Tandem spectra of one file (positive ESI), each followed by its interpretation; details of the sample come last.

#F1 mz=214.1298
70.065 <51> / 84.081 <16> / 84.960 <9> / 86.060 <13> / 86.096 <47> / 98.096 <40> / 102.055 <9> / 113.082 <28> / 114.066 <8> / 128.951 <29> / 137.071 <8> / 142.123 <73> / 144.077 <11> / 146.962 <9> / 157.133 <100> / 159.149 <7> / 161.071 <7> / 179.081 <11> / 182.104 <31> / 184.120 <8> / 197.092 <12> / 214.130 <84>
Likely formula C8H15N5O2 ([M+H]+, ion C8H16N5O2+). A better scan would help confirm this. Eluted at 0.4 min.
Fragment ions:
m/z 214.130 precursor
m/z 184.120 C7H14N5O+ (CH2O lost)
m/z 182.104 C7H12N5O+ (CH4O lost)
m/z 144.077 C5H10N3O2+ (C3H6N2 lost)
m/z 137.071 C7H9N2O+ (CH7N3O lost)
m/z 114.066 C4H8N3O+
m/z 113.082 C4H9N4+
m/z 102.055 C4H8NO2+
m/z 98.096 C6H12N+
m/z 86.096 C5H12N+
m/z 86.060 C4H8NO+
m/z 84.081 C5H10N+
m/z 70.065 C4H8N+

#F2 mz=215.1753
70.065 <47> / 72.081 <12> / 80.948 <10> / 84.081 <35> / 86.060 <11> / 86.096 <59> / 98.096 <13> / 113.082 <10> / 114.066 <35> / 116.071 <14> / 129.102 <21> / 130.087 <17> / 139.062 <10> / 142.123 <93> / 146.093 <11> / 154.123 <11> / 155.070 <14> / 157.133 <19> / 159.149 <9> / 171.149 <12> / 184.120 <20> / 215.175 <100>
Tentative composition C11H23N2O2+. Eluted at 0.4 min.
Fragment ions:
m/z 215.175 precursor
m/z 171.149 C9H19N2O+ (C2H4O lost)
m/z 159.149 C8H19N2O+ (C3H4O lost)
m/z 157.133 C8H17N2O+ (C3H6O lost)
m/z 154.123 C9H16NO+ (C2H7NO lost)
m/z 142.123 C8H16NO+ (C3H7NO lost)
m/z 130.087 C6H12NO2+ (C5H11N lost)
m/z 129.102 C6H13N2O+ (C5H10O lost)
m/z 116.071 C5H10NO2+ (C6H13N lost)
m/z 98.096 C6H12N+
m/z 86.096 C5H12N+
m/z 86.060 C4H8NO+
m/z 84.081 C5H10N+
m/z 72.081 C4H10N+
m/z 70.065 C4H8N+

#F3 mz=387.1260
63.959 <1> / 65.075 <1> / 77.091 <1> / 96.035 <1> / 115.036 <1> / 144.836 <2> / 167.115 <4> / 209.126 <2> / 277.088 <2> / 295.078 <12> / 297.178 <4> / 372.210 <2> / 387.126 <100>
Ion formula C15H24NaO10+; adduct and structure open. A better scan would help confirm this. Eluted at 0.4 min.

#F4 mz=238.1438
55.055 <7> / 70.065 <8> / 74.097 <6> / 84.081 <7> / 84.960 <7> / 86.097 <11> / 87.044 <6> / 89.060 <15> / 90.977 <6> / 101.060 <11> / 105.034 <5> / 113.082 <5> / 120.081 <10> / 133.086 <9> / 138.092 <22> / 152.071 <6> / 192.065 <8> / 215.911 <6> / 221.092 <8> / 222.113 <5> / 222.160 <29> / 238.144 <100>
Likely formula C13H19NO3 ([M+H]+, ion C13H20NO3+). A better scan would help confirm this. Eluted at 0.5 min.
Ranked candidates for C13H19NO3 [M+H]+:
7-Angelylretronecine, CC=C(C)C(=O)OC1CCN2CC=C(CO)C12: 0.19
CC=C(C)C(=O)OC1CC2C(CO)=CCN2C1: 0.04
CC=C(C)C(=O)OCC1=CCN2CC(O)CC12: 0.03
CC=C(C)C(=O)OCC1=CCN2CCC(O)C12: 0.03
something else: 0.71
Fragment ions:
m/z 238.144 precursor
m/z 222.113 C12H16NO3+ (CH4 lost)
m/z 152.071 C8H10NO2+ (C5H10O lost)
m/z 138.092 C8H12NO+
m/z 120.081 C8H10N+
m/z 105.034 C7H5O+
m/z 101.060 C5H9O2+
m/z 87.044 C4H7O2+
m/z 86.097 C5H12N+
m/z 84.081 C5H10N+
m/z 74.097 C4H12N+
m/z 70.065 C4H8N+
m/z 55.055 C4H7+

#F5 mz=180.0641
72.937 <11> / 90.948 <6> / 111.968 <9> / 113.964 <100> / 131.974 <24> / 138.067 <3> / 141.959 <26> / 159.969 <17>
Reads as inorganic or metal-containing ion. Eluted at 0.6 min.

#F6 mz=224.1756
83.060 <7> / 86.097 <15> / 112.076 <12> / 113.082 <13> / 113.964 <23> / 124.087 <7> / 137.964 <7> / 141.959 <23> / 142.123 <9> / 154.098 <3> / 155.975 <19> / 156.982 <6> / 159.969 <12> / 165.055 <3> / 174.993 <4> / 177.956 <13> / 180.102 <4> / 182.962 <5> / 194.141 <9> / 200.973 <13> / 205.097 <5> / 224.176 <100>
By mass alone: 154.098 C7H12N3O+, 142.123 C8H16NO+, 124.087 C6H10N3+, 112.076 C6H10NO+, 86.097 C5H12N+, 83.060 C4H7N2+. Often a marker: 86.097 (leucine or isoleucine immonium); isomers are possible. Eluted at 0.7 min.

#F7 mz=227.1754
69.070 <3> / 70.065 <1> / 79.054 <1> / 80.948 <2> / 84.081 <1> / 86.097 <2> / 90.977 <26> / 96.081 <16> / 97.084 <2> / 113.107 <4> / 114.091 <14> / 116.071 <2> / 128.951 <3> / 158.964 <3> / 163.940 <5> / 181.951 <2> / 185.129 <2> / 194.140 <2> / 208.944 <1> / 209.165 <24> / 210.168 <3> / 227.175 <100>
Tentative composition C12H23N2O2+. Eluted at 0.9 min.
Fragment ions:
m/z 227.175 precursor
m/z 209.165 C12H21N2O+ (H2O lost)
m/z 185.129 C9H17N2O2+ (C3H6 lost)
m/z 116.071 C5H10NO2+
m/z 114.091 C6H12NO+
m/z 113.107 C6H13N2+
m/z 96.081 C6H10N+
m/z 86.097 C5H12N+
m/z 84.081 C5H10N+
m/z 79.054 C6H7+
m/z 70.065 C4H8N+
m/z 69.070 C5H9+

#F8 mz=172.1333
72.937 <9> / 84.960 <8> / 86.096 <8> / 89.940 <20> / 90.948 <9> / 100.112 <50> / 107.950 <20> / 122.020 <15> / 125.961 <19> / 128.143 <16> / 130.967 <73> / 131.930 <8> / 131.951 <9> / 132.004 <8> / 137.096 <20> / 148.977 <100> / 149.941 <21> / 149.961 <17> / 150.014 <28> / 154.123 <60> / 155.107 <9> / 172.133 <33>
Ion formula C9H18NO2+; adduct and structure open. Some main peaks are unassigned, so the spectrum may be mixed. Eluted at 1.7 min.

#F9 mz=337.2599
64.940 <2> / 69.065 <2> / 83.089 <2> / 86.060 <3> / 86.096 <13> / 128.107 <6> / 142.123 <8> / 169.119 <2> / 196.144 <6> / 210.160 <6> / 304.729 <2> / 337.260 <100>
Ranked ion formulas (unconfirmed): C18H33N4O2+ 0.55. Top candidate: [M+H]+ of C18H32N4O2. Under C18H33N4O2+: assigned ions: 210.160 C11H20N3O+, 196.144 C10H18N3O+, 142.123 C8H16NO+, 128.107 C7H14NO+, 86.096 C5H12N+, 86.060 C4H8NO+. Eluted at 1.9 min.

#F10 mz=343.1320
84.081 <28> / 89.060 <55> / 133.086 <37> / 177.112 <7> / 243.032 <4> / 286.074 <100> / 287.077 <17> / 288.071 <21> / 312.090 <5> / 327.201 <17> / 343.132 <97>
Likely formula C18H19ClN4O ([M+H]+, ion C18H20ClN4O+). Eluted at 2.2 min.

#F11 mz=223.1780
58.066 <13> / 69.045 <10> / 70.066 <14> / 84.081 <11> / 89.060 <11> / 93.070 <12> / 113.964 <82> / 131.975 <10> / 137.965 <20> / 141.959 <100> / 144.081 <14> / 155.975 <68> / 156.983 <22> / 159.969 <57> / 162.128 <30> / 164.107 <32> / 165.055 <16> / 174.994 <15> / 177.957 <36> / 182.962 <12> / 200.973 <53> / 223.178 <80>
Ion formula C11H24N2NaO+; adduct and structure open. This ion alone may not settle the call. Some main peaks are unassigned, so the spectrum may be mixed. Eluted at 2.2 min.

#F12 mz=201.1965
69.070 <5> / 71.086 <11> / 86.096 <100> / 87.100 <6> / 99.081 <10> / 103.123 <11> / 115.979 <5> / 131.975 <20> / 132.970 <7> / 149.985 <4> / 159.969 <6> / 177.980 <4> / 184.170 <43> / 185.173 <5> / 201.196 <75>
[M+H]+ of C11H24N2O; a weak lead is N-(5-aminopentyl)hexanamide, CCCCCC(=O)NCCCCCN or something close to it. This structure is predicted, not taken from a compound database. Class: Carboximidic acids and derivatives. Eluted at 2.3 min.
Ranked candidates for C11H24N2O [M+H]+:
N-(5-aminopentyl)hexanamide, CCCCCC(=O)NCCCCCN (in silico): 0.54
something else: 0.46
Fragment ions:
m/z 201.196 precursor
m/z 184.170 C11H22NO+ (NH3 lost)
m/z 103.123 C5H15N2+ (C6H10O lost)
m/z 99.081 C6H11O+
m/z 86.096 C5H12N+
m/z 71.086 C5H11+
m/z 69.070 C5H9+

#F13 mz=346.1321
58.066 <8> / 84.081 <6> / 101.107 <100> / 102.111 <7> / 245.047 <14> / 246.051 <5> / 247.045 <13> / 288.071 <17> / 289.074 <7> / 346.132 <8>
By mass alone: 101.107 C5H13N2+, 84.081 C5H10N+, 58.066 C3H8N+. Ranked ion formulas (unconfirmed): C18H21ClN3O2+ 0.47. Eluted at 2.3 min.

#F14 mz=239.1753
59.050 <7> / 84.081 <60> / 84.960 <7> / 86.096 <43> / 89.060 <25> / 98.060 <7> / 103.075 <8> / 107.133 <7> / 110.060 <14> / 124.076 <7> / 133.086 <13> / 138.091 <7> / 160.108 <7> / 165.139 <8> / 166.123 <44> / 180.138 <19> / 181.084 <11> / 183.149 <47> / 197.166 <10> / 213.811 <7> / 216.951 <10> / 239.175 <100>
Tentative composition C13H23N2O2+. Eluted at 2.4 min.
Fragment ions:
m/z 239.175 precursor
m/z 197.166 C11H21N2O+ (C2H2O lost)
m/z 183.149 C10H19N2O+ (C3H4O lost)
m/z 180.138 C11H18NO+ (C2H5NO lost)
m/z 166.123 C10H16NO+ (C3H7NO lost)
m/z 165.139 C10H17N2+ (C3H6O2 lost)
m/z 138.091 C8H12NO+
m/z 124.076 C7H10NO+
m/z 110.060 C6H8NO+
m/z 103.075 C5H11O2+
m/z 98.060 C5H8NO+
m/z 86.096 C5H12N+
m/z 84.081 C5H10N+
m/z 59.050 C3H7O+

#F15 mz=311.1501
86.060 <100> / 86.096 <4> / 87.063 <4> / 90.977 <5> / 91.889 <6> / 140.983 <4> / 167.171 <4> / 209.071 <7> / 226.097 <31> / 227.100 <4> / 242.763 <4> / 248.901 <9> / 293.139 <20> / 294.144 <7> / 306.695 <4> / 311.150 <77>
Losses from the precursor: H2O to 293.139. Ranked ion formulas (unconfirmed): C17H19N4O2+ 0.88. Top candidate: [M+H]+ of C17H18N4O2. Under C17H19N4O2+: peaks explained: 293.139 C17H17N4O+, 226.097 C13H12N3O+, 209.071 C13H9N2O+, 86.096 C5H12N+, 86.060 C4H8NO+. Eluted at 2.4 min.

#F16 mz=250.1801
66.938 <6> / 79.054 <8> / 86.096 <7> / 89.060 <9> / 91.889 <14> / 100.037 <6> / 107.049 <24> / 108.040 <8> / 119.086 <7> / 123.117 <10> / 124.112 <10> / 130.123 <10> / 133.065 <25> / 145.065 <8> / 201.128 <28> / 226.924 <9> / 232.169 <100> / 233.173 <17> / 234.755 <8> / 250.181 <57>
[M+H]+ of C15H23NO2, probably N,O-Didesvenlafaxine, CNCC(c1ccc(O)cc1)C1(O)CCCCC1. Eluted at 2.4 min.
Ranked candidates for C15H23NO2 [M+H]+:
N,O-Didesvenlafaxine, CNCC(c1ccc(O)cc1)C1(O)CCCCC1: 0.77
CNCC1(C)CCCCC1(O)c1cccc(O)c1: 0.04
something else: 0.19
Fragment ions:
m/z 250.181 precursor
m/z 232.169 C15H22NO+ (H2O lost)
m/z 201.128 C14H17O+ (CH7NO lost)
m/z 133.065 C9H9O+
m/z 130.123 C7H16NO+
m/z 124.112 C8H14N+
m/z 123.117 C9H15+
m/z 119.086 C9H11+
m/z 107.049 C7H7O+
m/z 86.096 C5H12N+
m/z 79.054 C6H7+

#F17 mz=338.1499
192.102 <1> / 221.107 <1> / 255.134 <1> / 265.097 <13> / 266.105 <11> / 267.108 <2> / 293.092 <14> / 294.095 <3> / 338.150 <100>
[M+H]+ of C19H19N3O3, probably Zolpidem carboxylic acid, Cc1ccc2nc(-c3ccc(C(=O)O)cc3)c(CC(=O)N(C)C)n2c1. Class: Azoles. Eluted at 2.5 min.
Ranked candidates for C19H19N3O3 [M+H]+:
Zolpidem carboxylic acid, Cc1ccc2nc(-c3ccc(C(=O)O)cc3)c(CC(=O)N(C)C)n2c1: 0.86
Cc1ccc(-c2nc3ccc(C(=O)O)cn3c2CC(=O)N(C)C)cc1: 0.09
something else: 0.05
Fragment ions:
m/z 338.150 precursor
m/z 293.092 C17H13N2O3+ (C2H7N lost)
m/z 266.105 C16H14N2O2+•
m/z 265.097 C16H13N2O2+ (piece *Cc1c(-c2ccc(C(=O)O)cc2)nc2ccc(C)cn12)
m/z 221.107 C15H13N2+
m/z 192.102 C11H14NO2+

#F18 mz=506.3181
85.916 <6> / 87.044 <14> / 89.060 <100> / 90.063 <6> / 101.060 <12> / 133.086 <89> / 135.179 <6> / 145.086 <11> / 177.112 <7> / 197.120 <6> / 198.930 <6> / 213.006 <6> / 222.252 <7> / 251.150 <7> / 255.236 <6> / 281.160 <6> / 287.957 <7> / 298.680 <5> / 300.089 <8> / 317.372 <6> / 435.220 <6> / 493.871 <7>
Likely formula C21H44O12 ([M+NH4]+, ion C21H48NO12+). A better scan would help confirm this. Eluted at 2.5 min.
Ranked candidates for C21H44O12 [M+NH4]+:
OCCOCCOCCOCCOCCOCC(O)COCCOCCOCCOCCO (in silico): 0.05
OCCOCCOCCOCCOCCOCCOCC(O)COCCOCCOCCO (in silico): 0.05
something else: 0.90
Fragment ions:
m/z 251.150 C11H23O6+
m/z 177.112 C8H17O4+
m/z 145.086 C7H13O3+
m/z 133.086 C6H13O3+
m/z 101.060 C5H9O2+
m/z 89.060 C4H9O2+
m/z 87.044 C4H7O2+

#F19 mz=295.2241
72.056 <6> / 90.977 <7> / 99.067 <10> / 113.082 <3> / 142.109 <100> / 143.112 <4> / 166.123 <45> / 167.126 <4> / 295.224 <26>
By mass alone: 142.109 C5H12N5+, 99.067 C3H7N4+, 72.056 C2H6N3+. Ranked ion formulas (unconfirmed): C14H27N6O+ 0.49. Eluted at 2.5 min.

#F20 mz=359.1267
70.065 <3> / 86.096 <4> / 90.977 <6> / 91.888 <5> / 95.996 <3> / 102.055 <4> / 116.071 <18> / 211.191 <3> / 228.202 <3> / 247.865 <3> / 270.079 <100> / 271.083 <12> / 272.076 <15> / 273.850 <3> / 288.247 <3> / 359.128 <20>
Likely formula C18H19ClN4O2 ([M+H]+, ion C18H20ClN4O2+). A better scan would help confirm this. Eluted at 2.6 min.
Fragment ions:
m/z 359.128 precursor
m/z 270.079 C15H13ClN3+ (C3H7NO2 lost)
m/z 116.071 C5H10NO2+
m/z 102.055 C4H8NO2+
m/z 86.096 C5H12N+

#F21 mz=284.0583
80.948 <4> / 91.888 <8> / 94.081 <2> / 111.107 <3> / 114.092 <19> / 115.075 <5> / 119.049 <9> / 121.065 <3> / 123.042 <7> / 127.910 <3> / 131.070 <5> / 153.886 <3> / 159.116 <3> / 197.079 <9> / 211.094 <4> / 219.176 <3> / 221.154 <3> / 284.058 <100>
By mass alone: 131.070 C6H11O3+, 121.065 C8H9O+, 115.075 C6H11O2+, 114.092 C6H12NO+. Eluted at 2.9 min.

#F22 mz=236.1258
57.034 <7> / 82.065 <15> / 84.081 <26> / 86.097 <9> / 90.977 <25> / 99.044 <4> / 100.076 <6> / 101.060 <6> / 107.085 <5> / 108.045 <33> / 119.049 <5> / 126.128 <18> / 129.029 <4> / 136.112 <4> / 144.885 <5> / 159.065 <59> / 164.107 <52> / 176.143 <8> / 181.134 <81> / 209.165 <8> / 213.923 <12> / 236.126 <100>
Likely formula C11H19NO3 ([M+Na]+, ion C11H19NNaO3+). This ion alone may not settle the call. Eluted at 2.9 min.
Fragment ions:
m/z 236.126 precursor
m/z 164.107 C10H14NO+ (CH5NaO2 lost)
m/z 136.112 C9H14N+
m/z 126.128 C8H16N+
m/z 119.049 C8H7O+
m/z 108.045 C6H6NO+
m/z 107.085 C8H11+
m/z 101.060 C5H9O2+
m/z 100.076 C5H10NO+
m/z 99.044 C5H7O2+
m/z 86.097 C5H12N+
m/z 84.081 C5H10N+
m/z 82.065 C5H8N+
m/z 57.034 C3H5O+

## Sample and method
Sample origin: Homo sapiens
MS platform: Q Exactive
Preparation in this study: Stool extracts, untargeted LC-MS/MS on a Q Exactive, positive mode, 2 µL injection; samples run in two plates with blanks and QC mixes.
Method: positive mode, Q Exactive
Material: stool
Clinical group: schizophrenia
Project: Schizophrenia and aging study
